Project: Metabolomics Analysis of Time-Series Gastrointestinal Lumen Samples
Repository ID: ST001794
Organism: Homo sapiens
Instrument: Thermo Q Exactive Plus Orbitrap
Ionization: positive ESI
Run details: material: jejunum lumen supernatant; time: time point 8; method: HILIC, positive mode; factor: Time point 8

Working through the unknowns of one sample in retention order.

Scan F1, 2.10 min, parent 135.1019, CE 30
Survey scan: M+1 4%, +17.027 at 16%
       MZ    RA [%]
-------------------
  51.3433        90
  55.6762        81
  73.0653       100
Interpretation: Ion formula C6H15O3+; adduct and structure open. A better scan would help confirm this. Some main peaks are unassigned, so the spectrum may be mixed.

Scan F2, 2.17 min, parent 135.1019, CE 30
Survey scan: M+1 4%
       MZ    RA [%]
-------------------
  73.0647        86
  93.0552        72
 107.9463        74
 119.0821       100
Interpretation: Ion C6H15O3+, likely [M+H]+ of C6H14O3; structure open. Some main peaks are unassigned, so the spectrum may be mixed.

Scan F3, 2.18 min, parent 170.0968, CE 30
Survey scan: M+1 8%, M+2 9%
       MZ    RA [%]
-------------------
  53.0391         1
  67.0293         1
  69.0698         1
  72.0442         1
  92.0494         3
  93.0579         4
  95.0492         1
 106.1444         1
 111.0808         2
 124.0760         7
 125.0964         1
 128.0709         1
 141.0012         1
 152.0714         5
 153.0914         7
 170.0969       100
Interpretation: Ion formula C12H12N+; adduct and structure open.

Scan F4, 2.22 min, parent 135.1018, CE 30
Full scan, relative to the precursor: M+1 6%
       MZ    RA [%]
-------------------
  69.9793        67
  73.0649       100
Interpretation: Ion C6H15O3+, likely [M+H]+ of C6H14O3; structure open. Class: Organooxygen compounds. A better scan would help confirm this. Estimated probability 0.73.
Structure candidates for C6H14O3 [M+H]+, most likely first: 2-(2-Ethoxyethoxy)ethanol, CCOCCOCCO: 0.37; not listed: 0.63
Annotated peaks: 73.0649 = C4H9O+ loss of C2H6O2

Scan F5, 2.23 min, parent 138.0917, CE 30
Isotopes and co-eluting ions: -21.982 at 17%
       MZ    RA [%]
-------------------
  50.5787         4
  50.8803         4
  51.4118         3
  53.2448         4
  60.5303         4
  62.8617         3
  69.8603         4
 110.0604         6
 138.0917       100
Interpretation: Ion formula C8H12NO+; adduct and structure open. A better scan would help confirm this.

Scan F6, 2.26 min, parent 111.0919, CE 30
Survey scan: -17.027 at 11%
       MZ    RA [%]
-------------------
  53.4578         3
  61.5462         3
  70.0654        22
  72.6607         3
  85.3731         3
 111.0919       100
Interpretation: Ion formula C6H11N2+; adduct and structure open. A better scan would help confirm this. Estimated probability 0.97.
Annotated peaks: 111.0919 = C6H11N2+ precursor; 70.0654 = C4H8N+ loss of C2H3N

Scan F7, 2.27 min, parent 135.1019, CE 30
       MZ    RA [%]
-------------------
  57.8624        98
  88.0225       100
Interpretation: Tentative composition C6H15O3+. A better scan would help confirm this. Some main peaks are unassigned, so the spectrum may be mixed.

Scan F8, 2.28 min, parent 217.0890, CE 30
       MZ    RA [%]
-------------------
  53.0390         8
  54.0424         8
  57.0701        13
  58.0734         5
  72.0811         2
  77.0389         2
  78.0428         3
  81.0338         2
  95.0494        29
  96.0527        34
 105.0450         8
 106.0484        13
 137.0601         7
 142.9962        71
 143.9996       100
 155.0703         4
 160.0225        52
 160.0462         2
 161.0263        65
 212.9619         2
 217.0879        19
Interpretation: Probably not a sample metabolite as such: magnesium adduct ion, MgC4H16N3O4Na+. Estimated probability 0.55.

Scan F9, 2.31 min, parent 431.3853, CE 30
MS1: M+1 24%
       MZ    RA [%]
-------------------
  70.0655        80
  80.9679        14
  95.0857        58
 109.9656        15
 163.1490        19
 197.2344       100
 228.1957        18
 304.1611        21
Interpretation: Small ions: 163.1490 C12H19+, 95.0857 C7H11+, 70.0655 C4H8N+. Possible markers: 70.0655 (proline immonium).

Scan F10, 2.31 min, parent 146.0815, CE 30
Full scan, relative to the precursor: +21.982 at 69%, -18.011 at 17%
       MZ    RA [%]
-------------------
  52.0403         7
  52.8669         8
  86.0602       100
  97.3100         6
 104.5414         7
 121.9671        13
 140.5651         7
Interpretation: Ion C6H12NO3+, likely [M+H]+ of C6H11NO3; structure open. Estimated probability 0.70.
Annotated peaks: 86.0602 = C4H8NO+ loss of C2H4O2

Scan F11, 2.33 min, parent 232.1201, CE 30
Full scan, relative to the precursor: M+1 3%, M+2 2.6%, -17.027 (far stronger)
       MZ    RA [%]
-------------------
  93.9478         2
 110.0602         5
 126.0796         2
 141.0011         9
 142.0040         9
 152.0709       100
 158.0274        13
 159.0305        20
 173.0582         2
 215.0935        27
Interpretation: Precursor loses NH3 to 215.0935.

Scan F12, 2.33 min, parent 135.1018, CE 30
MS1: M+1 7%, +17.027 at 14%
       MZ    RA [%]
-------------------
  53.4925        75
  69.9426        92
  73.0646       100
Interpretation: Ion formula C6H15O3+; adduct and structure open. A better scan would help confirm this. Some main peaks are unassigned, so the spectrum may be mixed.

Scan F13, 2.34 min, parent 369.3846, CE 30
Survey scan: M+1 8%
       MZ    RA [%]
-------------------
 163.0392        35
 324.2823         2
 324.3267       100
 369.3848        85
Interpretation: Ion C23H49N2O+, likely [M+H]+ of C23H48N2O; structure open. A better scan would help confirm this. Estimated probability 0.73.
Structure candidates for C23H48N2O [M+H]+, most likely first: Stearamidopropyl dimethylamine, CCCCCCCCCCCCCCCCCC(=O)NCCCN(C)C: 0.30; N-[3-(dimethylamino)propyl]-16-methylheptadecanamide, CC(C)CCCCCCCCCCCCCCC(=O)NCCCN(C)C: 0.28; N-[1-(dimethylamino)propan-2-yl]octadecanamide, CCCCCCCCCCCCCCCCCC(=O)NC(C)CN(C)C: 0.09; not listed: 0.33
Annotated peaks: 369.3848 = C23H49N2O+ precursor; 324.3267 = C21H42NO+ loss of C2H7N

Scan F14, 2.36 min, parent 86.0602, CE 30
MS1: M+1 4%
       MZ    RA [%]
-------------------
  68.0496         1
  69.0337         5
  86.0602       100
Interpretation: Tentatively 2-Pyrrolidinone, OC1=NCCC1 or a related isomer (C4H7NO, [M+H]+). Estimated probability 0.67.
Structure candidates, most likely first: 2-Pyrrolidinone, OC1=NCCC1 as [M+H]+: 0.17; gamma-Aminobutyric acid, NCCCC(=O)O as [M+H-H2O]+: 0.05; not listed: 0.78
Annotated peaks: 86.0602 = C4H8NO+ precursor; 69.0337 = C4H5O+ loss of NH3; 68.0496 = C4H6N+ loss of H2O

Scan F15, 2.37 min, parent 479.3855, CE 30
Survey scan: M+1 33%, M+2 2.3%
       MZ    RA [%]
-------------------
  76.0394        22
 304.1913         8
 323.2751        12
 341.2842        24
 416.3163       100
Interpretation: Ion C28H51N2O4+, likely [M+NH4]+ of C28H47NO4; structure open. Class: Steroids and steroid derivatives. Estimated probability 0.82.
Structure candidates for C28H47NO4 [M+NH4]+, most likely first: gamma-aminobutyrolithocholic acid, CC(CCC(=O)NCCCC(=O)O)C1CCC2C3CCC4CC(O)CCC4(C)C3CCC12C: 0.14; CCOC1CCC2(C)C(CCC3C2CCC2(C)C(C(C)CCC(=O)NCC(=O)O)CCC32)C1 (in silico): 0.06; Glycolithocholic acid ethyl ester, CCOC(=O)CNC(=O)CCC(C)C1CCC2C3CCC4CC(O)CCC4(C)C3CCC12C: 0.05; not listed: 0.75
Annotated peaks: 416.3163 = C26H42NO3+ loss of C2H9NO; 76.0394 = C2H6NO2+
